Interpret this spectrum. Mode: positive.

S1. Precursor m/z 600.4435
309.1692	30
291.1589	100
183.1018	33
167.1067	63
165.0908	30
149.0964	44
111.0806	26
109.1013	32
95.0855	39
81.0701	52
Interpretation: Ion C33H62NO8+, likely [M+NH4]+ of C33H58O8; structure open. This scan alone may not settle the call. RT = 6.0 min.
Peak formulas, by exact mass: 309.1692 C17H25O5+ | 291.1589 C17H23O4+ | 183.1018 C10H15O3+ | 167.1067 C10H15O2+ | 165.0908 C10H13O2+ | 149.0964 C10H13O+ | 111.0806 C7H11O+ | 109.1013 C8H13+ | 95.0855 C7H11+ | 81.0701 C6H9+

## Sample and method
Source: Homo sapiens
Instrument: Q Exactive
Extract: ethanol-water (9:1)
Material: oral cavity
Clinical group: healthy
Method: C18 positive ESI, Q Exactive
Dataset: Amerindians UrbanizationGradient
